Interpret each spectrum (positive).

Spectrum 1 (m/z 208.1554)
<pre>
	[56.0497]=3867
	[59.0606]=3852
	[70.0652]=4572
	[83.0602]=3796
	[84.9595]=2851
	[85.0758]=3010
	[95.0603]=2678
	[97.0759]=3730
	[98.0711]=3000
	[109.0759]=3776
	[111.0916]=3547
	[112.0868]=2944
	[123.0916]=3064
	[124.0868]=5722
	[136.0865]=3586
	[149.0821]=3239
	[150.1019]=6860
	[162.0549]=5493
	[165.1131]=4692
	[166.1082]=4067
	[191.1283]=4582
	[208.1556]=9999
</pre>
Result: Best ion formula, uncertain: C10H18N5+. Estimated probability 0.71. RT 300 s.
Peak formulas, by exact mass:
  56.0497 = C3H6N+ loss of C7H12N4
  59.0606 = C2H7N2+ loss of C8H11N3
  70.0652 = C4H8N+ loss of C6H10N4
  83.0602 = C4H7N2+ loss of C6H11N3
  85.0758 = C4H9N2+ loss of C6H9N3
  95.0603 = C5H7N2+ loss of C5H11N3
  97.0759 = C5H9N2+ loss of C5H9N3
  98.0711 = C4H8N3+ loss of C6H10N2
  109.0759 = C6H9N2+ loss of C4H9N3
  111.0916 = C6H11N2+ loss of C4H7N3
  112.0868 = C5H10N3+ loss of C5H8N2
  123.0916 = C7H11N2+ loss of C3H7N3
  124.0868 = C6H10N3+ loss of C4H8N2
  136.0865 = C7H10N3+ loss of C3H8N2
  149.0821 = C7H9N4+ loss of C3H9N
  150.1019 = C8H12N3+ loss of C2H6N2
  165.1131 = C8H13N4+ loss of C2H5N
  166.1082 = C7H12N5+ loss of C3H6
  191.1283 = C10H15N4+ loss of NH3
  208.1556 = C10H18N5+ precursor

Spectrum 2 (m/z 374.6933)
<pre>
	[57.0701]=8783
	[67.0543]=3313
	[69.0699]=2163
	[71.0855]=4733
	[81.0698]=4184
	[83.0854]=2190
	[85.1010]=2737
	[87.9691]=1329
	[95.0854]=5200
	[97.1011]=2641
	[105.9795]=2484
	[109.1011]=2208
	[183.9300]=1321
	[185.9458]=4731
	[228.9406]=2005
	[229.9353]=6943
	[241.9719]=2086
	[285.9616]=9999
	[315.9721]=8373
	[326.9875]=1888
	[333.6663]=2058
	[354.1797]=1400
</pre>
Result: Small ions: 109.1011 C8H13+, 97.1011 C7H13+, 95.0854 C7H11+, 85.1010 C6H13+, 83.0854 C6H11+, 81.0698 C6H9+, 71.0855 C5H11+, 69.0699 C5H9+, 67.0543 C5H7+, 57.0701 C4H9+. RT 342 s.

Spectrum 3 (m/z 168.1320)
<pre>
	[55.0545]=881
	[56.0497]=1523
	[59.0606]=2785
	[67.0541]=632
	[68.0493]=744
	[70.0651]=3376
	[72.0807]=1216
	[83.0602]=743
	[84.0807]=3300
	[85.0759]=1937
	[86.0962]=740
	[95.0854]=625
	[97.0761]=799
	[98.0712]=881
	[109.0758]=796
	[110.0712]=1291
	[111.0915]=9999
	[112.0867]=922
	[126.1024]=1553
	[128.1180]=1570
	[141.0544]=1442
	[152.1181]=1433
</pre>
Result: Best ion formula, uncertain: C8H15N4+. What was isolated is the M+1 isotope of that ion. Estimated probability 0.77. RT 251 s.

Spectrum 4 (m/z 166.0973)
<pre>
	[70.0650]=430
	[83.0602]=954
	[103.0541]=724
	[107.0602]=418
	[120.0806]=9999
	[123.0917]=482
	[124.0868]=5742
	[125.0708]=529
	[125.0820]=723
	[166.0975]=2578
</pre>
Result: Ion C8H12N3O+, likely [M+H]+ of C8H11N3O; structure open. RT 252 s.

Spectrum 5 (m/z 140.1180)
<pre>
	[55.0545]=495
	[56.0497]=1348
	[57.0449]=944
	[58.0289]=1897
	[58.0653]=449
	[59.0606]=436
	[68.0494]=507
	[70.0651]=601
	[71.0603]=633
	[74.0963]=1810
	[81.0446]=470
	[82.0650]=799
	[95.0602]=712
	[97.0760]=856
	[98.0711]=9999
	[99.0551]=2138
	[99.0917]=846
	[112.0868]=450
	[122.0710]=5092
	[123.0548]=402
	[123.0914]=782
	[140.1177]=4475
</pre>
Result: Ion C7H14N3+, likely [M+H]+ of C7H13N3; structure open. Estimated probability 0.86. RT 317 s.
Peak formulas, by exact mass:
  55.0545 = C4H7+ loss of C3H7N3
  56.0497 = C3H6N+ loss of C4H8N2
  57.0449 = C2H5N2+ loss of C5H9N
  58.0653 = C3H8N+ loss of C4H6N2
  59.0606 = C2H7N2+ loss of C5H7N
  68.0494 = C4H6N+ loss of C3H8N2
  70.0651 = C4H8N+ loss of C3H6N2
  71.0603 = C3H7N2+ loss of C4H7N
  74.0963 = C4H12N+ loss of C3H2N2
  81.0446 = C4H5N2+ loss of C3H9N
  82.0650 = C5H8N+ loss of C2H6N2
  95.0602 = C5H7N2+ loss of C2H7N
  97.0760 = C5H9N2+ loss of C2H5N
  98.0711 = C4H8N3+ loss of C3H6
  99.0917 = C5H11N2+ loss of C2H3N
  112.0868 = C5H10N3+ loss of C2H4
  123.0914 = C7H11N2+ loss of NH3
  140.1177 = C7H14N3+ precursor

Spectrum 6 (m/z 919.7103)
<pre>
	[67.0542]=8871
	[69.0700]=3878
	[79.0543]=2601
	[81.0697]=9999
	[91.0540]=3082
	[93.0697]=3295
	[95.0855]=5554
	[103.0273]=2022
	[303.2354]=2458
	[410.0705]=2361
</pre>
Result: Best ion formula, uncertain: C55H101KNaO6+. Another ion of the same compound would help confirm this. Estimated probability 0.74. RT 327 s.
Peak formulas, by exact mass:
  67.0542 = C5H7+
  69.0700 = C5H9+
  79.0543 = C6H7+
  81.0697 = C6H9+
  91.0540 = C7H7+
  93.0697 = C7H9+
  95.0855 = C7H11+

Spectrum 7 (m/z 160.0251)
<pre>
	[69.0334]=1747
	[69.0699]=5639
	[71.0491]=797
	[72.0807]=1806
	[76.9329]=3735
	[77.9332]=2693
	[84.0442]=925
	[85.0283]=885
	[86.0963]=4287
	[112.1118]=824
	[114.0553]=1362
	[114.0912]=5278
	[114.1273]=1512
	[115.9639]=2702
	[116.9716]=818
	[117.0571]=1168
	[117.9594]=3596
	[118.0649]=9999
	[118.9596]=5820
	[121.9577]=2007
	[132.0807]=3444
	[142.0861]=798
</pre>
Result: Small ions: 85.0283 C4H5O2+, 84.0442 C4H6NO+. RT 342 s.

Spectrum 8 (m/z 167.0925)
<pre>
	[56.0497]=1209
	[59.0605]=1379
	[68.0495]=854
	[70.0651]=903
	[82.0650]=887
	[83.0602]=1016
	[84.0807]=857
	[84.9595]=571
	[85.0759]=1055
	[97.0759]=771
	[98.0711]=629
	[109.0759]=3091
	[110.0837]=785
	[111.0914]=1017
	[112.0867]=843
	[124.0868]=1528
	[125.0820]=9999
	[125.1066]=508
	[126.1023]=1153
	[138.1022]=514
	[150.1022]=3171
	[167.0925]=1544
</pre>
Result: Ion C7H11N4O+, likely [M+H]+ of C7H10N4O; structure open. Likely class: Organonitrogen compounds. Estimated probability 0.89. RT 323 s.
Chance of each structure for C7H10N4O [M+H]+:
  CC(=O)Nc1nc(C)nc(C)n1 (in silico) (0.09)
  CC(=O)Nc1nnc(C)c(C)n1 (in silico) (0.05)
  N-(4-amino-2-methylpyrimidin-5-yl)acetamide, CC(=O)Nc1cnc(C)nc1N (0.04)
  none of these (0.82)
Peak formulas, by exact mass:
  56.0497 = C3H6N+ loss of C4H5N3O
  59.0605 = C2H7N2+ loss of C5H4N2O
  68.0495 = C4H6N+ loss of C3H5N3O
  70.0651 = C4H8N+ loss of C3H3N3O
  82.0650 = C5H8N+ loss of C2H3N3O
  83.0602 = C4H7N2+ loss of C3H4N2O
  84.0807 = C5H10N+ loss of C2HN3O
  85.0759 = C4H9N2+ loss of C3H2N2O
  97.0759 = C5H9N2+ loss of C2H2N2O
  98.0711 = C4H8N3+ loss of C3H3NO
  109.0759 = C6H9N2+ loss of CH2N2O
  111.0914 = C6H11N2+ loss of CN2O
  112.0867 = C5H10N3+ loss of C2HNO
  124.0868 = C6H10N3+ loss of HNCO
  125.0820 = C5H9N4+ loss of C2H2O
  167.0925 = C7H11N4O+ precursor

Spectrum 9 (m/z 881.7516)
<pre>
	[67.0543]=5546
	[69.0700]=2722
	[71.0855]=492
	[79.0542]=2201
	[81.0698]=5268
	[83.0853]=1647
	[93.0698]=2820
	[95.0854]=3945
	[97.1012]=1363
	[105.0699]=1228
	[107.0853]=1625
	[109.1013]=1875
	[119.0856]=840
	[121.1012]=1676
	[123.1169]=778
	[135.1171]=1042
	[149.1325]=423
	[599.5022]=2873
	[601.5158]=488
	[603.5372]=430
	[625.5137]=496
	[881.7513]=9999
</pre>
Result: Ion C55H102NaO6+, likely [M+Na]+ of C55H102O6; structure open. Likely class: Glycerolipids. Estimated probability 0.90. RT 277 s.
Peak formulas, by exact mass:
  67.0543 = C5H7+
  69.0700 = C5H9+
  71.0855 = C5H11+
  79.0542 = C6H7+
  81.0698 = C6H9+
  83.0853 = C6H11+
  93.0698 = C7H9+
  95.0854 = C7H11+
  97.1012 = C7H13+
  105.0699 = C8H9+
  107.0853 = C8H11+
  109.1013 = C8H13+
  119.0856 = C9H11+
  121.1012 = C9H13+
  123.1169 = C9H15+
  135.1171 = C10H15+
  149.1325 = C11H17+
  599.5022 = C39H67O4+
  601.5158 = C37H70NaO4+
  625.5137 = C39H70NaO4+
  881.7513 = C55H102NaO6+ precursor

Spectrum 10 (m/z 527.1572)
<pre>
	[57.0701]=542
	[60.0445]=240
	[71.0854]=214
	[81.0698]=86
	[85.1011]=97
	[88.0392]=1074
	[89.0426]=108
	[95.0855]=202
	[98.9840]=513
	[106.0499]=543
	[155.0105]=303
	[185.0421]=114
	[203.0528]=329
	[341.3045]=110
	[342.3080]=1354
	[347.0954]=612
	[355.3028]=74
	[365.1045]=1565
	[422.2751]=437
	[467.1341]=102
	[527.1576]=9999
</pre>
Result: Ion C18H32NaO16+, likely [M+Na]+ of C18H32O16; structure open. Estimated probability 0.83. RT 335 s.
Peak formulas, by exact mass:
  57.0701 = C4H9+
  71.0854 = C5H11+
  81.0698 = C6H9+
  85.1011 = C6H13+
  95.0855 = C7H11+
  185.0421 = C6H10NaO5+
  203.0528 = C6H12NaO6+
  347.0954 = C12H20NaO10+ loss of C6H12O6
  365.1045 = C12H22NaO11+ loss of C6H10O5
  527.1576 = C18H32NaO16+ precursor

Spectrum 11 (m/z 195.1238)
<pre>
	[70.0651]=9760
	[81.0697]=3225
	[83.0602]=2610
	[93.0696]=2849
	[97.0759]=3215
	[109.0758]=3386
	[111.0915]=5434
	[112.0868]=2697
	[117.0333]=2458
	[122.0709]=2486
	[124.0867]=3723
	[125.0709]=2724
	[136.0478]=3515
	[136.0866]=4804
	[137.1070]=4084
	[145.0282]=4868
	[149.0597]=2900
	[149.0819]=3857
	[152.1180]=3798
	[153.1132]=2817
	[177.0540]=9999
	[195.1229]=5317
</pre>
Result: Best ion formula, uncertain: C9H15N4O+. Another ion of the same compound would help confirm this. Estimated probability 0.89. RT 291 s.
Peak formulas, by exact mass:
  70.0651 = C4H8N+ loss of C5H7N3O
  81.0697 = C6H9+ loss of C3H6N4O
  83.0602 = C4H7N2+ loss of C5H8N2O
  93.0696 = C7H9+ loss of C2H6N4O
  97.0759 = C5H9N2+ loss of C4H6N2O
  109.0758 = C6H9N2+ loss of C3H6N2O
  111.0915 = C6H11N2+ loss of C3H4N2O
  112.0868 = C5H10N3+ loss of C4H5NO
  122.0709 = C6H8N3+ loss of C3H7NO
  124.0867 = C6H10N3+ loss of C3H5NO
  125.0709 = C6H9N2O+ loss of C3H6N2
  136.0866 = C7H10N3+ loss of C2H5NO
  137.1070 = C8H13N2+ loss of CH2N2O
  149.0819 = C7H9N4+ loss of C2H6O
  152.1180 = C8H14N3+ loss of HNCO
  153.1132 = C7H13N4+ loss of C2H2O
  195.1229 = C9H15N4O+ precursor

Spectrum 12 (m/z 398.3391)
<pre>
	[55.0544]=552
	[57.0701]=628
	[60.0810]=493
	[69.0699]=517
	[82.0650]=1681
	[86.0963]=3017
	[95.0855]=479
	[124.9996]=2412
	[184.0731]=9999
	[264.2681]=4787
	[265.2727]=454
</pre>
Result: Small ions: 86.0963 C5H12N+, 82.0650 C5H8N+, 69.0699 C5H9+, 57.0701 C4H9+, 55.0544 C4H7+. RT 251 s.

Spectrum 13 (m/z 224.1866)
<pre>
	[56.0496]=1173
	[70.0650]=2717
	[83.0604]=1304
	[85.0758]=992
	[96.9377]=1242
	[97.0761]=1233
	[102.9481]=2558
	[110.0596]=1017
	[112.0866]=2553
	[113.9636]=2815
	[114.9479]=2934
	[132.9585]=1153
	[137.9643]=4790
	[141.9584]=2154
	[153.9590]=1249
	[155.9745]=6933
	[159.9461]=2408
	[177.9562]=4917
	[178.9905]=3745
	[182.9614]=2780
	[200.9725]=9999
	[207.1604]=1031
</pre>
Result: Neutral losses: NH3 to 207.1604. Small ions: 112.0866 C5H10N3+, 97.0761 C5H9N2+, 85.0758 C4H9N2+, 83.0604 C4H7N2+. RT 271 s.

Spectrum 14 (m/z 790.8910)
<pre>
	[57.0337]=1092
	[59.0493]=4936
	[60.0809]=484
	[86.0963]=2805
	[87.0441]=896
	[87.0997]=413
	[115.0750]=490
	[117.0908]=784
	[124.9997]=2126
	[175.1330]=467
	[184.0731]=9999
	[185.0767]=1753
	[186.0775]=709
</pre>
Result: Small ions: 117.0908 C6H13O2+, 87.0441 C4H7O2+, 86.0963 C5H12N+, 59.0493 C3H7O+, 57.0337 C3H5O+. RT 248 s.

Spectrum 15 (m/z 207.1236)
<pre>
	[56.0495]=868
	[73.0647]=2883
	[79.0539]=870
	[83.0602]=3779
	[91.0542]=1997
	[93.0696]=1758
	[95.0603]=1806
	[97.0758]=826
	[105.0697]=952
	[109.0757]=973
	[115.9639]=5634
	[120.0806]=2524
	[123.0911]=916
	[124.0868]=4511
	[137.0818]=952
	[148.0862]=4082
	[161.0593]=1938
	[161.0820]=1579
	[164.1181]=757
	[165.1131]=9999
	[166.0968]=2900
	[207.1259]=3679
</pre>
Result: Ion C10H15N4O+, likely [M+H]+ of C10H14N4O; structure open. Estimated probability 0.78. RT 248 s.
Peak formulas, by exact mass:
  56.0495 = C3H6N+ loss of C7H9N3O
  73.0647 = C4H9O+ loss of C6H6N4
  79.0539 = C6H7+ loss of C4H8N4O
  83.0602 = C4H7N2+ loss of C6H8N2O
  91.0542 = C7H7+ loss of C3H8N4O
  93.0696 = C7H9+ loss of C3H6N4O
  95.0603 = C5H7N2+ loss of C5H8N2O
  97.0758 = C5H9N2+ loss of C5H6N2O
  105.0697 = C8H9+ loss of C2H6N4O
  109.0757 = C6H9N2+ loss of C4H6N2O
  120.0806 = C8H10N+ loss of C2H5N3O
  123.0911 = C7H11N2+ loss of C3H4N2O
  124.0868 = C6H10N3+ loss of C4H5NO
  137.0818 = C6H9N4+ loss of C4H6O
  148.0862 = C8H10N3+ loss of C2H5NO
  161.0820 = C8H9N4+ loss of C2H6O
  164.1181 = C9H14N3+ loss of HNCO
  165.1131 = C8H13N4+ loss of C2H2O
  166.0968 = C8H12N3O+ loss of C2H3N
  207.1259 = C10H15N4O+ precursor

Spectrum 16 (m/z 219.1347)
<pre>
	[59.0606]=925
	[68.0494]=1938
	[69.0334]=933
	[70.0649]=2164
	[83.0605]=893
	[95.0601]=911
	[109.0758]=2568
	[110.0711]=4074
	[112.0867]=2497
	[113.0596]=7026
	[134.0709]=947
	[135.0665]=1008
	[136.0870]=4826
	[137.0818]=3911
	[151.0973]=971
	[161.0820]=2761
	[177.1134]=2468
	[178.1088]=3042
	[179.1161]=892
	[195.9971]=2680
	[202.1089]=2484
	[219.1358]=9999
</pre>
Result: Best ion formula, uncertain: C10H15N6+. Estimated probability 0.57. RT 316 s.
Peak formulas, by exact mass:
  59.0606 = C2H7N2+ loss of C8H8N4
  68.0494 = C4H6N+ loss of C6H9N5
  70.0649 = C4H8N+ loss of C6H7N5
  83.0605 = C4H7N2+ loss of C6H8N4
  95.0601 = C5H7N2+ loss of C5H8N4
  109.0758 = C6H9N2+ loss of C4H6N4
  110.0711 = C5H8N3+ loss of C5H7N3
  112.0867 = C5H10N3+ loss of C5H5N3
  134.0709 = C7H8N3+ loss of C3H7N3
  135.0665 = C6H7N4+ loss of C4H8N2
  136.0870 = C7H10N3+ loss of C3H5N3
  137.0818 = C6H9N4+ loss of C4H6N2
  151.0973 = C7H11N4+ loss of C3H4N2
  161.0820 = C8H9N4+ loss of C2H6N2
  178.1088 = C8H12N5+ loss of C2H3N
  179.1161 = C8H13N5+•
  202.1089 = C10H12N5+ loss of NH3
  219.1358 = C10H15N6+ precursor

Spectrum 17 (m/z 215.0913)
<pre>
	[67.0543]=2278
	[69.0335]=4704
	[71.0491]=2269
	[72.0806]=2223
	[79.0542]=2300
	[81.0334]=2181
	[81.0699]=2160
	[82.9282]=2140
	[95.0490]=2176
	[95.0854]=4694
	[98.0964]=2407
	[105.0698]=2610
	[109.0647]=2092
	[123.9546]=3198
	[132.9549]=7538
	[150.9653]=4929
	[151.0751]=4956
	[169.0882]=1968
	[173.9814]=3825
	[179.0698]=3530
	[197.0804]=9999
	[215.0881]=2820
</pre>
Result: Neutral losses: H2O to 197.0804, 2 H2O to 179.0698, CH2O2 + H2O to 151.0751, C6H10O4 to 69.0335. Small ions: 151.0751 C9H11O2+, 109.0647 C7H9O+, 105.0698 C8H9+, 95.0854 C7H11+, 95.0490 C6H7O+, 81.0699 C6H9+, 81.0334 C5H5O+, 79.0542 C6H7+, 72.0806 C4H10N+, 71.0491 C4H7O+, 69.0335 C4H5O+, 67.0543 C5H7+. RT 349 s.

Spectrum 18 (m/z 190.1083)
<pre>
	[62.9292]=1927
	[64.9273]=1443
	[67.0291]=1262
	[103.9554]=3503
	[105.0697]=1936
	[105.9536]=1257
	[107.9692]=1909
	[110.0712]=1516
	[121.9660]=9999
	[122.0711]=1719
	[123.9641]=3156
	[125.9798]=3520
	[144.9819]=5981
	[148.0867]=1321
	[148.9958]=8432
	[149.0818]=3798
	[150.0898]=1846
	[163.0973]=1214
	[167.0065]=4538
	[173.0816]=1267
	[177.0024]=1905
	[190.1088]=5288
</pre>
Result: Ion formula C9H12N5+; adduct and structure open. Another ion of the same compound would help confirm this. Much of the strong signal is not assigned to this ion. RT 320 s.

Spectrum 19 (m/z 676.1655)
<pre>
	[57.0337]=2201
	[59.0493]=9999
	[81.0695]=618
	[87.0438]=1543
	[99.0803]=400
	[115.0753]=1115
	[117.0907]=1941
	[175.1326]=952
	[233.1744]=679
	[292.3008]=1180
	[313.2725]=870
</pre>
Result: Formula candidates: C34H30NO14+ (score 0.50, explains 81%). Small ions: 117.0907 C6H13O2+, 115.0753 C6H11O2+, 87.0438 C4H7O2+, 81.0695 C6H9+, 59.0493 C3H7O+, 57.0337 C3H5O+. RT 249 s.

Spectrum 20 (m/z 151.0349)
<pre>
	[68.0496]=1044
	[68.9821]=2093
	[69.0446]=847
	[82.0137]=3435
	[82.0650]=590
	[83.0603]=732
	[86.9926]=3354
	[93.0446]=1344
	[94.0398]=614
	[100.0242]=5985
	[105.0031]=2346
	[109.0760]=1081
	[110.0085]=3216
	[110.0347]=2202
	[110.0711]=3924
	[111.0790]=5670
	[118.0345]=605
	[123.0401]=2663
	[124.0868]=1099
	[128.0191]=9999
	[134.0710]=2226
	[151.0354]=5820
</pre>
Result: Probably not a sample metabolite as such: magnesium adduct ion, MgC5H7N2O2+. This scan alone may not settle the call. Estimated probability 0.78. RT 336 s.

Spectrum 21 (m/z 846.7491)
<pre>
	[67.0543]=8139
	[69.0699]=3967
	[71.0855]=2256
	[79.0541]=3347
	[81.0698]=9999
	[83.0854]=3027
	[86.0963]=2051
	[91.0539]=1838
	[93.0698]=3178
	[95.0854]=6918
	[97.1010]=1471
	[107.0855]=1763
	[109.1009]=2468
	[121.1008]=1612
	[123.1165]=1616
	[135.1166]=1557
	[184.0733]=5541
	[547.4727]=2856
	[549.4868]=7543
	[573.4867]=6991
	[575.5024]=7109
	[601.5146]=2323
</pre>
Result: Small ions: 135.1166 C10H15+, 123.1165 C9H15+, 121.1008 C9H13+, 109.1009 C8H13+, 107.0855 C8H11+, 97.1010 C7H13+, 95.0854 C7H11+, 93.0698 C7H9+, 91.0539 C7H7+, 86.0963 C5H12N+, 83.0854 C6H11+, 81.0698 C6H9+, 79.0541 C6H7+, 71.0855 C5H11+, 69.0699 C5H9+, 67.0543 C5H7+. Commonly read as 91.0539 (benzyl or tropylium), though other structures fit. RT 312 s.

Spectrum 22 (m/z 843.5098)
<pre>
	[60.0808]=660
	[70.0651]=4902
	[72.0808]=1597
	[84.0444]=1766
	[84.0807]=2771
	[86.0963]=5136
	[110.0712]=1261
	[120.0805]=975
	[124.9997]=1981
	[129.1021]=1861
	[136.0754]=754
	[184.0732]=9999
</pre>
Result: Small ions: 136.0754 C8H10NO+, 129.1021 C6H13N2O+, 120.0805 C8H10N+, 110.0712 C5H8N3+, 86.0963 C5H12N+, 84.0807 C5H10N+, 84.0444 C4H6NO+, 72.0808 C4H10N+, 70.0651 C4H8N+, 60.0808 C3H10N+. Commonly read as 84.0807 (lysine or pipecolate immonium), 84.0444 (glutamate or glutamine fragment), 70.0651 (proline immonium), though other structures fit. RT 345 s.

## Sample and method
Organism: Mus musculus
Mass spectrometer: Q Exactive
Material: stomach tissue
Method: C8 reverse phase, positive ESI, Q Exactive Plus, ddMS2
Project: Mice GIMap Stomach Positive
Accession: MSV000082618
